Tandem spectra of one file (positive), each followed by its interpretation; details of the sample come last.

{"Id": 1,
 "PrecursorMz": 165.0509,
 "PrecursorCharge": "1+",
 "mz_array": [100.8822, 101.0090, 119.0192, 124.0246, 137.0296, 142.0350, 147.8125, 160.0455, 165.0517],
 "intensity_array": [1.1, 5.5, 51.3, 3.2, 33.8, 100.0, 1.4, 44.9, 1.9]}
Probably not a sample metabolite as such: magnesium adduct ion, MgC6H9N2O2+. Retention 65 s.

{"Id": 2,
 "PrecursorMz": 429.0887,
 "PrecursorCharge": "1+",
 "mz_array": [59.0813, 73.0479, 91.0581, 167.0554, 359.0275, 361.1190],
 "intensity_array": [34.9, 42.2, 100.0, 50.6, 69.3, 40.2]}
Reads as siloxane background ion. Retention 67 s.

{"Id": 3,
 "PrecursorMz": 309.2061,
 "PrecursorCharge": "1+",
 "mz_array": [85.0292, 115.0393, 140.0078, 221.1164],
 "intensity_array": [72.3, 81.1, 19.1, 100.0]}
Tentative composition C18H29O4+. A better scan would help confirm this. Retention 67 s.

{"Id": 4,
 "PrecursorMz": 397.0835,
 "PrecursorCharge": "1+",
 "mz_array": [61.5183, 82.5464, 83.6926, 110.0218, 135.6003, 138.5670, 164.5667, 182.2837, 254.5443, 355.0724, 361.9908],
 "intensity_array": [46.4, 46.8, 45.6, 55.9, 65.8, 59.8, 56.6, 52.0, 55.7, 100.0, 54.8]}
Reads as siloxane background ion. A better scan would help confirm this. Retention 65 s.

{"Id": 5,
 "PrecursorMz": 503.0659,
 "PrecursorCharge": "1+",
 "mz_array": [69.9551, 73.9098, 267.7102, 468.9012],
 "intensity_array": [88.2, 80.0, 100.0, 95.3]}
Reads as inorganic or metal-containing ion. Retention 66 s.

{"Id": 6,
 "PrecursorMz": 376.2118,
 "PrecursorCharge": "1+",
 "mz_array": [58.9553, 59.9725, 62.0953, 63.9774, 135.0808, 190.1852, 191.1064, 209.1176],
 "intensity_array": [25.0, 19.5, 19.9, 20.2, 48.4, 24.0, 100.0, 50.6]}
[M+NH4]+ of C21H26O5, probably Bisphenol A (2,3-dihydroxypropyl) glycidyl ether, CC(C)(c1ccc(OCC(O)CO)cc1)c1ccc(OCC2CO2)cc1. Likely class: Benzene and substituted derivatives. Retention 67 s.
Structure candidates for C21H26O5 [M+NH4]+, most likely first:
0.84 Bisphenol A (2,3-dihydroxypropyl) glycidyl ether, CC(C)(c1ccc(OCC(O)CO)cc1)c1ccc(OCC2CO2)cc1
0.16 other

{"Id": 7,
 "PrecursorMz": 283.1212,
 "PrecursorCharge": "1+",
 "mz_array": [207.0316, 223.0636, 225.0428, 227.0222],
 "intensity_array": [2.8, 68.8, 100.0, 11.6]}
Reads as siloxane background ion. Retention 68 s.

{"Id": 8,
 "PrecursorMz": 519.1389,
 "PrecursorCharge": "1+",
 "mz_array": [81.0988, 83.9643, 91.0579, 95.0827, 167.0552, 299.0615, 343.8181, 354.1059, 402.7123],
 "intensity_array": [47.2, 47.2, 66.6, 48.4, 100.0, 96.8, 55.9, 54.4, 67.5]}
Reads as siloxane background ion. A better scan would help confirm this. Retention 65 s.

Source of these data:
Sample origin: Homo sapiens
Instrument: Thermo Scientific Q Exactive Orbitrap
This injection: material: cerebrospinal fluid; clinical group: secondary progressive multiple sclerosis; treatment: intracerebroventricular transplantation of allogeneic neural stem cells; time: run-in end (before transplantation); method: lipidomics positive mode; time group: REND
Project: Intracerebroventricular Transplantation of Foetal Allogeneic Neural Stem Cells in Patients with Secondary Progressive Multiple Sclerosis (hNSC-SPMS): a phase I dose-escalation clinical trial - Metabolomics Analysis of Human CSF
